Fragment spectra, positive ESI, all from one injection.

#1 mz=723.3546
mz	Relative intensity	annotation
86.097	10000	C5H12N+
72.081	9702	C4H10N+
70.066	6772	C4H8N+
120.081	6182
263.103	3333	C13H15N2O4+
143.118	2778	C7H15N2O+
215.139	2612	C10H19N2O3+
136.076	2363	C8H10NO+
187.108	1959	C8H15N2O3+
102.055	1934	C4H8NO2+
229.119	1890
244.130	1848	C10H18N3O4+
171.113	1737	C8H15N2O2+
235.108	1426	C12H15N2O3+
Interpretation: Best ion formula, uncertain: C33H51N6O12+. RT = 156 s

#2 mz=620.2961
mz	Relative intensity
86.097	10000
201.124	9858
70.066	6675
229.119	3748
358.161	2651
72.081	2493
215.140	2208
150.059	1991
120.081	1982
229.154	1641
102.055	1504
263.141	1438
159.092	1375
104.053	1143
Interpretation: Fragments with one fitting formula: 159.092 C10H11N2+, 102.055 C4H8NO2+, 86.097 C5H12N+, 72.081 C4H10N+, 70.066 C4H8N+. Commonly read as 86.097 (leucine or isoleucine immonium), 70.066 (proline immonium), though other structures fit. Formula: undetermined. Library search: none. RT = 157 s

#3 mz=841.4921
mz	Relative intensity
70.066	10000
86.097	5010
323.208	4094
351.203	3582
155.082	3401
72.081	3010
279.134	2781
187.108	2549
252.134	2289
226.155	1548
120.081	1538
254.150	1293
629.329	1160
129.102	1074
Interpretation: Fragments with one fitting formula: 155.082 C7H11N2O2+, 86.097 C5H12N+, 72.081 C4H10N+, 70.066 C4H8N+. Commonly read as 86.097 (leucine or isoleucine immonium), 70.066 (proline immonium), though other structures fit. Formula: undetermined. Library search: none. RT = 157 s

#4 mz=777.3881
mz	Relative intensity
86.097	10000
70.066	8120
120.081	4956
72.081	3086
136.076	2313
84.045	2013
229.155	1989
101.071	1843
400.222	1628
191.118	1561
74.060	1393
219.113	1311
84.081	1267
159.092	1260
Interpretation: Fragments with one fitting formula: 159.092 C10H11N2+, 101.071 C4H9N2O+, 86.097 C5H12N+, 84.081 C5H10N+, 84.045 C4H6NO+, 74.060 C3H8NO+, 72.081 C4H10N+, 70.066 C4H8N+. Commonly read as 86.097 (leucine or isoleucine immonium), 84.045 (glutamate or glutamine fragment), 70.066 (proline immonium), though other structures fit. Formula: undetermined. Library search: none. RT = 158 s

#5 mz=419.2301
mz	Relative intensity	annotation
260.139	10000	C14H18N3O2+
129.066	8696	C5H9N2O2+
288.134	6797	C15H18N3O3+
187.087	6245	C11H11N2O+
132.081	5767	C9H10N+
86.097	5269	C5H12N+
70.066	4548	C4H8N+
72.081	3589	C4H10N+
74.060	3533	C3H8NO+
159.092	3171	C10H11N2+
85.040	2406	C3H5N2O+
261.143	1577
84.045	1250	C4H6NO+
120.081	1249
Interpretation: Tentatively CCC(C)C(NC(=O)C(Cc1c[nH]c2ccccc12)NC(=O)C(N)C(C)O)C(=O)O or a related isomer (C21H30N4O5, [M+H]+). Class: Polypeptides. RT = 158 s

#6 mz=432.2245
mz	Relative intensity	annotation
70.066	10000	C4H8N+
86.097	6367	C5H12N+
263.139	6167	C14H19N2O3+
159.092	5347	C10H11N2+
273.135	2289	C14H17N4O2+
188.071	2078	C11H10NO2+
143.118	1669	C7H15N2O+
201.124	1639	C9H17N2O3+
130.065	1549	C9H8N+
104.053	1479
170.060	1425	C11H8NO+
217.137	1412
120.081	1288
187.087	1223	C11H11N2O+
Interpretation: Tentatively CCC(C)C(NC(=O)C(CC(N)=O)NC(=O)C(N)Cc1c[nH]c2ccccc12)C(=O)O or a related isomer (C21H29N5O5, [M+H]+). RT = 158 s

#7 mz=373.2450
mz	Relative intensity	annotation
86.097	10000	C5H12N+
200.140	9761	C9H18N3O2+
70.066	2981	C4H8N+
155.118	2046	C8H15N2O+
228.134	1965	C10H18N3O3+
183.113	1803	C9H15N2O2+
243.171	1521	C12H23N2O3+
146.118	1450	C7H16NO2+
141.102	1187	C7H13N2O+
120.081	1185
72.081	1094	C4H10N+
201.143	992
104.053	881
84.081	682	C5H10N+
Interpretation: Best ion formula, uncertain: C17H33N4O5+. RT = 158 s

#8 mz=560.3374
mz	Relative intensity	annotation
86.097	10000	C5H12N+
70.066	4182	C4H8N+
72.081	2874	C4H10N+
201.124	2861	C9H17N2O3+
159.092	2769	C10H11N2+
215.139	1666	C10H19N2O3+
173.129	1410	C8H17N2O2+
187.144	1243	C9H19N2O2+
229.119	1241
120.081	1236
130.065	959	C9H8N+
84.045	852	C4H6NO+
132.102	831	C6H14NO2+
84.081	795	C5H10N+
Interpretation: Best ion formula, uncertain: C24H46N7O8+. This spectrum alone may not be enough to confirm it. RT = 158 s

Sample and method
Species: Mus musculus
Mass spectrometer: Q Exactive
Study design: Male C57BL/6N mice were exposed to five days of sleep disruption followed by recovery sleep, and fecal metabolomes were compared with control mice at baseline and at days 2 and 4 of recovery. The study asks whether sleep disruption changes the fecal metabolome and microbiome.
Material: feces
Method: C18 UHPLC, Q Exactive, positive mode
Strain: C57BL/6N
Study: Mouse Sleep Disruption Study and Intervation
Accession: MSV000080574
